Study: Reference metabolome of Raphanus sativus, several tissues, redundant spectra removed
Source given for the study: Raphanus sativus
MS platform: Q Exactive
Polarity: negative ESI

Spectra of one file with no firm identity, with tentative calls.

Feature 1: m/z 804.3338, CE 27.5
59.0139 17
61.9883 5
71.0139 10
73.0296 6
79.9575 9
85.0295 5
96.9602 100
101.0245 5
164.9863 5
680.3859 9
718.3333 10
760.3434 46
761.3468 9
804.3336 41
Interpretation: By mass alone: 73.0296 C3H5O2-, 71.0139 C3H3O2-, 59.0139 C2H3O2-. No formula scored well. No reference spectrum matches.

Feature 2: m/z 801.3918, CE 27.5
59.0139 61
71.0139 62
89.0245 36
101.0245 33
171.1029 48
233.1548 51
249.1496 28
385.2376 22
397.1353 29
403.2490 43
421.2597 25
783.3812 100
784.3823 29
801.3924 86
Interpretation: Ion formula probably C39H61O17-. Estimated probability 0.56.
Annotated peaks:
801.3924 C39H61O17- (precursor)
783.3812 C39H59O16-
421.2597 C24H37O6-
403.2490 C24H35O5-
397.1353 C15H25O12-
249.1496 C15H21O3-
233.1548 C15H21O2-
171.1029 C9H15O3-
101.0245 C4H5O3-
89.0245 C3H5O3-
71.0139 C3H3O2-
59.0139 C2H3O2-

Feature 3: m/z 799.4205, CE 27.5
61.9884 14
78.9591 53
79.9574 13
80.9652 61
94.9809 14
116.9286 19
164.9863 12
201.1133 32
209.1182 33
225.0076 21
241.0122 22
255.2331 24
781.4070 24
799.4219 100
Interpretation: No formula scored well. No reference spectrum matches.

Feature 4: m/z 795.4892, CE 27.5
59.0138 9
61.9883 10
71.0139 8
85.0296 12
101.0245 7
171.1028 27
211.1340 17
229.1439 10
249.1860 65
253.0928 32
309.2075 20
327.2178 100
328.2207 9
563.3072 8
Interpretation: By mass alone: 171.1028 C9H15O3-, 101.0245 C4H5O3-, 85.0296 C4H5O2-, 71.0139 C3H3O2-, 59.0138 C2H3O2-. No formula scored well. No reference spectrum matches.

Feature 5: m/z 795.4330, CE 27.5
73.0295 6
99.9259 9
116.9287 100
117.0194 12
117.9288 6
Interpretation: By mass alone: 117.0194 C4H5O4-, 73.0295 C3H5O2-. No formula scored well. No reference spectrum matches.

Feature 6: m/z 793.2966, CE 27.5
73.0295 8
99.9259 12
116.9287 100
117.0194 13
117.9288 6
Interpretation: By mass alone: 117.0194 C4H5O4-, 73.0295 C3H5O2-. No formula scored well. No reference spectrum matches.

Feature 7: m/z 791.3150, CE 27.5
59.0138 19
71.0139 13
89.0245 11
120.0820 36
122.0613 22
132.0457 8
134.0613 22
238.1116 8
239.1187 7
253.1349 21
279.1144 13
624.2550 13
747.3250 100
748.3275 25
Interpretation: By mass alone: 122.0613 C7H8NO-, 120.0820 C8H10N-, 89.0245 C3H5O3-, 71.0139 C3H3O2-, 59.0138 C2H3O2-. No formula scored well. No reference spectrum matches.

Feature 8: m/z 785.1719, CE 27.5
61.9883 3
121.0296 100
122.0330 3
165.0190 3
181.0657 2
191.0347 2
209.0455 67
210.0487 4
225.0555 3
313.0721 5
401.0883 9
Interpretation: [M-H]- of C40H34O17; best candidate, uncertain: O=C(O)c1ccc(C(=O)OCCOC(=O)c2ccc(C(=O)OCCOC(=O)c3ccc(C(=O)OCCOC(=O)c4ccc(C(=O)OCCO)cc4)cc3)cc2)cc1. Estimated probability 0.67.
Candidates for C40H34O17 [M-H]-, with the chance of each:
O=C(O)c1ccc(C(=O)OCCOC(=O)c2ccc(C(=O)OCCOC(=O)c3ccc(C(=O)OCCOC(=O)c4ccc(C(=O)OCCO)cc4)cc3)cc2)cc1 (67%)
none of these (33%)
Annotated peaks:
401.0883 C20H17O9-
313.0721 C17H13O6-
209.0455 C10H9O5-
121.0296 C7H5O2-

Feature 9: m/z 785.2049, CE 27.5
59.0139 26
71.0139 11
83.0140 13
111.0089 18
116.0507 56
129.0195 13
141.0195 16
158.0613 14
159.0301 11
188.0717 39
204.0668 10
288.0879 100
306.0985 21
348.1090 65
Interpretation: By mass alone: 159.0301 C6H7O5-, 158.0613 C10H8NO-, 141.0195 C6H5O4-, 129.0195 C5H5O4-, 116.0507 C8H6N-, 111.0089 C5H3O3-, 83.0140 C4H3O2-, 71.0139 C3H3O2-, 59.0139 C2H3O2-. No formula scored well. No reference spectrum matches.

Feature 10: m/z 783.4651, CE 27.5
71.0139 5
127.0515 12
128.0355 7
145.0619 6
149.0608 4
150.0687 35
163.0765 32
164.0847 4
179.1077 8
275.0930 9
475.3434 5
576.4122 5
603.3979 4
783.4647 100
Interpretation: By mass alone: 145.0619 C5H9N2O3-, 128.0355 C5H6NO3-, 127.0515 C5H7N2O2-, 71.0139 C3H3O2-. No formula scored well. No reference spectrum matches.

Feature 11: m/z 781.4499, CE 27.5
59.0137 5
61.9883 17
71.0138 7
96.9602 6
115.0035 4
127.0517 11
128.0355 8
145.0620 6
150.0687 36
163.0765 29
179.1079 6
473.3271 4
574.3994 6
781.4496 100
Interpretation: By mass alone: 145.0620 C5H9N2O3-, 128.0355 C5H6NO3-, 127.0517 C5H7N2O2-, 71.0138 C3H3O2-, 59.0137 C2H3O2-. No formula scored well. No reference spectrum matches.

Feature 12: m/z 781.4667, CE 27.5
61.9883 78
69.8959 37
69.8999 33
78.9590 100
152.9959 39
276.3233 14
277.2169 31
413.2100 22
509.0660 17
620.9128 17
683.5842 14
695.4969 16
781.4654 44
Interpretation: Ion formula probably C42H70O11P-.

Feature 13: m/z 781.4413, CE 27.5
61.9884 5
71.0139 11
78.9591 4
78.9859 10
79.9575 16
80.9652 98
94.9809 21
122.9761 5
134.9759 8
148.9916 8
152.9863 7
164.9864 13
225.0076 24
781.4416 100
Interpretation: Tentatively the lipid SQDG 29:1;O2 (C38H70O14S, [M-H]-). Estimated probability 0.51.
Annotated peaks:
781.4416 C38H69O14S- (precursor)
225.0076 C6H9O7S-
164.9864 C4H5O5S-
152.9863 C3H5O5S-
148.9916 C4H5O4S-
134.9759 C3H3O4S-
122.9761 C2H3O4S-
94.9809 CH3O3S-
80.9652 HO3S-
78.9859 CH3O2S-
71.0139 C3H3O2-

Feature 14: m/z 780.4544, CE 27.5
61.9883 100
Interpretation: Ion formula probably C41H66NO13-. Estimated probability 0.83.

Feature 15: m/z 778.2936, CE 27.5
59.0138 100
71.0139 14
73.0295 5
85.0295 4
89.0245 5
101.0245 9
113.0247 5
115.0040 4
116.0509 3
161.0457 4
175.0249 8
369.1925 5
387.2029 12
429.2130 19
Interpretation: Ion formula probably C37H48NO17-. Estimated probability 0.57.
Annotated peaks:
429.2130 C21H33O9-
387.2029 C19H31O8-
369.1925 C19H29O7-
175.0249 C6H7O6-
115.0040 C4H3O4-
113.0247 C5H5O3-
101.0245 C4H5O3-
89.0245 C3H5O3-
85.0295 C4H5O2-
73.0295 C3H5O2-
71.0139 C3H3O2-
59.0138 C2H3O2-

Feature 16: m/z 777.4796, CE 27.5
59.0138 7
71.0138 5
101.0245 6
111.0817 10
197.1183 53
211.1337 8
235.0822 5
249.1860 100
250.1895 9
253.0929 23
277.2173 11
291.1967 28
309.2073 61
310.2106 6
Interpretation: By mass alone: 111.0817 C7H11O-, 101.0245 C4H5O3-, 71.0138 C3H3O2-, 59.0138 C2H3O2-. No formula scored well. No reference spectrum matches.

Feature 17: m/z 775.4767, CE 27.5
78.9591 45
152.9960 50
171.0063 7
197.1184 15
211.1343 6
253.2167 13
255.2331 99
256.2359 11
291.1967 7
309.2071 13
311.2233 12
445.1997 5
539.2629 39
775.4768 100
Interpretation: Ion formula probably C40H72O12P-.
Annotated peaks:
775.4768 C40H72O12P- (precursor)
539.2629 C24H44O11P-
445.1997 C21H34O8P-
311.2233 C18H31O4-
309.2071 C18H29O4-
291.1967 C18H27O3-
255.2331 C16H31O2-
211.1343 C12H19O3-
197.1184 C11H17O3-
171.0063 C3H8O6P-
152.9960 C3H6O5P-
78.9591 O3P-

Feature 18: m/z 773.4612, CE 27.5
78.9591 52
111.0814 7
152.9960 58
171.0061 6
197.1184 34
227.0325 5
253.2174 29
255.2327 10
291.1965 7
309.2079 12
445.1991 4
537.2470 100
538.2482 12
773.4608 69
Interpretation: Ion formula probably C40H70O12P-.
Annotated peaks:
773.4608 C40H70O12P- (precursor)
537.2470 C24H42O11P-
309.2079 C18H29O4-
291.1965 C18H27O3-
255.2327 C16H31O2-
253.2174 C16H29O2-
227.0325 C6H12O7P-
197.1184 C11H17O3-
171.0061 C3H8O6P-
152.9960 C3H6O5P-
111.0814 C7H11O-
78.9591 O3P-

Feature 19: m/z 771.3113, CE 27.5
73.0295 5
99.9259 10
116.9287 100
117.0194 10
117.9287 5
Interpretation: By mass alone: 117.0194 C4H5O4-, 73.0295 C3H5O2-. No formula scored well. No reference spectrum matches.

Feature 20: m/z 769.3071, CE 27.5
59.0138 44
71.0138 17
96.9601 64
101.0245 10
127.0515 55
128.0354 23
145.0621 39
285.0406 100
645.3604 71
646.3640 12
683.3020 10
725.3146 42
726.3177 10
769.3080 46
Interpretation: By mass alone: 145.0621 C5H9N2O3-, 128.0354 C5H6NO3-, 127.0515 C5H7N2O2-, 101.0245 C4H5O3-, 71.0138 C3H3O2-, 59.0138 C2H3O2-. No formula scored well. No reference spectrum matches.

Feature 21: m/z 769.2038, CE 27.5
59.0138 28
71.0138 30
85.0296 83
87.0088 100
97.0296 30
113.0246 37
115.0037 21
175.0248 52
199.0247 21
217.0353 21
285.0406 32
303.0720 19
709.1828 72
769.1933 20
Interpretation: Losses from the precursor: C2H4O2 to 709.1828. By mass alone: 115.0037 C4H3O4-, 113.0246 C5H5O3-, 97.0296 C5H5O2-, 87.0088 C3H3O3-, 85.0296 C4H5O2-, 71.0138 C3H3O2-, 59.0138 C2H3O2-. Commonly read as 113.0246 (hexuronic acid or hexose fragment), though other structures fit. No formula scored well. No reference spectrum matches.

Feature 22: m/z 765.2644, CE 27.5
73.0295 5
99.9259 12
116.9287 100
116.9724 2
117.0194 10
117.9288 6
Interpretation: By mass alone: 117.0194 C4H5O4-, 73.0295 C3H5O2-. No formula scored well. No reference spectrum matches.

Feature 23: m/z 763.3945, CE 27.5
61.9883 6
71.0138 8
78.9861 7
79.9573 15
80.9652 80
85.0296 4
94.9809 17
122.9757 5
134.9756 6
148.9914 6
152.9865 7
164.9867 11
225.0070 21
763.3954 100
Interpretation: Tentatively the lipid SQDG 28:3;O2 (C37H64O14S, [M-H]-). Estimated probability 0.65.
Annotated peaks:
763.3954 C37H63O14S- (precursor)
164.9867 C4H5O5S-
152.9865 C3H5O5S-
148.9914 C4H5O4S-
134.9756 C3H3O4S-
122.9757 C2H3O4S-
94.9809 CH3O3S-
85.0296 C4H5O2-
80.9652 HO3S-
78.9861 CH3O2S-
71.0138 C3H3O2-

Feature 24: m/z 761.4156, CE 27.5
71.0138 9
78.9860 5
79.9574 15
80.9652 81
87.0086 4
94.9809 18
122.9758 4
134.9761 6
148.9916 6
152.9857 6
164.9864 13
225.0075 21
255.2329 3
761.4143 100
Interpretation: Tentatively the lipid SQDG 29:3;O (C38H66O13S, [M-H]-). Estimated probability 0.56.
Annotated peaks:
761.4143 C38H65O13S- (precursor)
255.2329 C16H31O2-
225.0075 C6H9O7S-
164.9864 C4H5O5S-
152.9857 C3H5O5S-
148.9916 C4H5O4S-
134.9761 C3H3O4S-
122.9758 C2H3O4S-
94.9809 CH3O3S-
87.0086 C3H3O3-
80.9652 HO3S-
78.9860 CH3O2S-
71.0138 C3H3O2-

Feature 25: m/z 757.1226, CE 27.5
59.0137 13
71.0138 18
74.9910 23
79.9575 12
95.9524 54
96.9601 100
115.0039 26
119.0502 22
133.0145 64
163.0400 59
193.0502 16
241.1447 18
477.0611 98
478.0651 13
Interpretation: By mass alone: 119.0502 C8H7O-, 115.0039 C4H3O4-, 71.0138 C3H3O2-, 59.0137 C2H3O2-. No formula scored well. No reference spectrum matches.

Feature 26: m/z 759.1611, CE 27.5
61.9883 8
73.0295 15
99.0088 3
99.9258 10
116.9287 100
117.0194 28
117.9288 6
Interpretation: By mass alone: 117.0194 C4H5O4-, 73.0295 C3H5O2-. No formula scored well. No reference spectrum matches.

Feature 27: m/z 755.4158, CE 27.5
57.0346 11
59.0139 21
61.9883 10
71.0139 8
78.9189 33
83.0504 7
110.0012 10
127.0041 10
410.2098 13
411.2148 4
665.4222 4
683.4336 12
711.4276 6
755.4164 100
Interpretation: Losses from the precursor: CO2 to 711.4276. By mass alone: 127.0041 C5H3O4-, 83.0504 C5H7O-, 71.0139 C3H3O2-, 59.0139 C2H3O2-, 57.0346 C3H5O-. No formula scored well. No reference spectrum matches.

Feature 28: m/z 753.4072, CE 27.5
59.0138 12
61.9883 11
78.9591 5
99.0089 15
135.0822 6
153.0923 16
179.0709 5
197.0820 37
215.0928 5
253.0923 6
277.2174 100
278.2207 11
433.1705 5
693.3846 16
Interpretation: By mass alone: 135.0822 C9H11O-, 99.0089 C4H3O3-, 59.0138 C2H3O2-. No formula scored well. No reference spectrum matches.

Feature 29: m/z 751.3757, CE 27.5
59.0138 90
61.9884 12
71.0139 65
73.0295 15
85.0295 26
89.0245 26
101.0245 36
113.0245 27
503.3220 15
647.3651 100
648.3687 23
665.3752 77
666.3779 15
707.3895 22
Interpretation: Ion formula probably C35H59O17-. Estimated probability 0.63.
Annotated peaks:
707.3895 C34H59O15-
665.3752 C32H57O14-
647.3651 C32H55O13-
113.0245 C5H5O3-
101.0245 C4H5O3-
89.0245 C3H5O3-
85.0295 C4H5O2-
73.0295 C3H5O2-
71.0139 C3H3O2-
59.0138 C2H3O2-
